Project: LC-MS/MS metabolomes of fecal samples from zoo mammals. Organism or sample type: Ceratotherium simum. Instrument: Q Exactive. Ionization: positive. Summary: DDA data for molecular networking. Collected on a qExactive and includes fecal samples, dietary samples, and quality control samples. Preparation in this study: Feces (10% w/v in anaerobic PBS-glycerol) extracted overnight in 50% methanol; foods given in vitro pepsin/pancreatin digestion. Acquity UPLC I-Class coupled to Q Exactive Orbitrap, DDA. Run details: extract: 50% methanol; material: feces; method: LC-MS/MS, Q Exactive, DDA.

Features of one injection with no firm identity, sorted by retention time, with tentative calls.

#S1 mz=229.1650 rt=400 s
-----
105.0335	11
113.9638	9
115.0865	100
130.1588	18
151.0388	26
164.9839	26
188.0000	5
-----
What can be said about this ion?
Ion formula probably C10H21N4O2+.
Fragment ions: 105.0335 C7H5O+; 115.0865 C5H11N2O+; 130.1588 C8H20N+ (C2HN3O2 lost)

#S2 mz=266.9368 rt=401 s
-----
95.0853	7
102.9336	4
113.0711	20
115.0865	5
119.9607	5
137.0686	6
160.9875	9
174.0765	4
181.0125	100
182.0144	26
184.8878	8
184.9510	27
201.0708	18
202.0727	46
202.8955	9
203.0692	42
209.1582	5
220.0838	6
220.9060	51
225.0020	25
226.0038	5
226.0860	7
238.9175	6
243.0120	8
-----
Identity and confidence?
Likely inorganic or metal-containing ion. A better scan would help confirm this.

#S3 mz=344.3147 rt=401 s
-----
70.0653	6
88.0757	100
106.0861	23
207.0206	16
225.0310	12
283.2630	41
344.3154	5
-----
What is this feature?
Tentatively N,N-bis(2-hydroxyethyl)hexadecanamide, CCCCCCCCCCCCCCCC(=O)N(CCO)CCO or a related isomer (C20H41NO3, [M+H]+).
Possible structures for C20H41NO3 [M+H]+ (probability): N,N-bis(2-hydroxyethyl)hexadecanamide, CCCCCCCCCCCCCCCC(=O)N(CCO)CCO (64%); 2-(2-hydroxyethylamino)ethyl hexadecanoate, CCCCCCCCCCCCCCCC(=O)OCCNCCO (in silico) (4%); none of these (32%)
Fragment ions: 70.0653 C4H8N+; 88.0757 C4H10NO+; 106.0861 C4H12NO2+; 283.2630 C18H35O2+ (C2H7NO lost); 344.3154 precursor

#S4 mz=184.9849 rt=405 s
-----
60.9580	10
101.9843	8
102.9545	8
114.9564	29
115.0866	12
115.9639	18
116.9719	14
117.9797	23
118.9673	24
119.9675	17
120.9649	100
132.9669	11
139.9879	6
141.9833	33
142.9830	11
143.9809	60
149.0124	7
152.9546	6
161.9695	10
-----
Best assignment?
Likely inorganic or metal-containing ion.

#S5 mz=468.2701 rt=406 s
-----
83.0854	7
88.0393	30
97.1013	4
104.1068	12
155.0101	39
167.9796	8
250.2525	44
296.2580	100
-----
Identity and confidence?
A weak lead: LPS O-15:1, C21H42NO8P, [M+H]+.
Fragment ions: 83.0854 C6H11+; 88.0393 C3H6NO2+; 97.1013 C7H13+; 104.1068 C5H14NO+; 155.0101 C3H8O5P+; 250.2525 C17H32N+; 296.2580 C18H34NO2+

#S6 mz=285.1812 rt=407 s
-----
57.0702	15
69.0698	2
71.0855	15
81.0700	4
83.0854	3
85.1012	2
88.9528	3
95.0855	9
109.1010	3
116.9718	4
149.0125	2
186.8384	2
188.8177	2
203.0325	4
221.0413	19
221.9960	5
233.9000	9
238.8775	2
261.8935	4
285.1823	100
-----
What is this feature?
The ion is C17H26NaO2+. This ion alone may not settle the call.

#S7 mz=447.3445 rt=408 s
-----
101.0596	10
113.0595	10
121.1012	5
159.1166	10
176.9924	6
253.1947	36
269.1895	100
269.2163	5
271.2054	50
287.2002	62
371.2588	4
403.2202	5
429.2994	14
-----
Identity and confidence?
The ion is C28H47O4+. A better scan would help confirm this. Some main peaks are unassigned, so the spectrum may be mixed.

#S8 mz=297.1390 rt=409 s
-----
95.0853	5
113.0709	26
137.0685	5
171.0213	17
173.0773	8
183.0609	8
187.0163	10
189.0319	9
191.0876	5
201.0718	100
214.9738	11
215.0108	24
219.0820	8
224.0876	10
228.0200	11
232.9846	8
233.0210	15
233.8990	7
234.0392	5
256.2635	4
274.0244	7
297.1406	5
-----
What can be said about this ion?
Likely metal adduct ion.

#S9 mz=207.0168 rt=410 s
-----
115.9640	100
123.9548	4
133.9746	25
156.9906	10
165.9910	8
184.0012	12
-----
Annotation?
Likely inorganic or metal-containing ion.

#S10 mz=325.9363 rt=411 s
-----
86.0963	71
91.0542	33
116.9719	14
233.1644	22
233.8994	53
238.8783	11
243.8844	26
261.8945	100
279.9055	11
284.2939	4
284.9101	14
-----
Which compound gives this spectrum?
Likely inorganic or metal-containing ion.

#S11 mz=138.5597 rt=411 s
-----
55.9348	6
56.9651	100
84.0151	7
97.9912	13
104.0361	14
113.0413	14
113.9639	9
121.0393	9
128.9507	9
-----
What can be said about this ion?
Likely inorganic or metal-containing ion. A better scan would help confirm this.

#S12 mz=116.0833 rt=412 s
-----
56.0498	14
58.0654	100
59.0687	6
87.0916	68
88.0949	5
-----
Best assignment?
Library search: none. Formula: undetermined. By mass alone: 58.0654 C3H8N+, 56.0498 C3H6N+.

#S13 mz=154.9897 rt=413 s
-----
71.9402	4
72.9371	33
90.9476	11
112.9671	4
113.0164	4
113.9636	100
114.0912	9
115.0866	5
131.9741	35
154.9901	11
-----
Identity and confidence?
Likely inorganic or metal-containing ion.

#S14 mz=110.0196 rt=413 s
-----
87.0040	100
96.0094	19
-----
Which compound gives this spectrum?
Probably not a sample metabolite as such: magnesium adduct ion, MgC2H4N3O+.

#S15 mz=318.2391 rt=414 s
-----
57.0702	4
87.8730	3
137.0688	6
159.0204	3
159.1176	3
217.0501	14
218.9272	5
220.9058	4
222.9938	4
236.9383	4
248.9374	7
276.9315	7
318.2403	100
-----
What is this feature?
The ion is C18H33NNaO2+. This ion alone may not settle the call.

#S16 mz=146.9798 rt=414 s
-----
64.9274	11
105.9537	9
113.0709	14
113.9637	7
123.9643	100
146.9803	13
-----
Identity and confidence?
Likely inorganic or metal-containing ion.
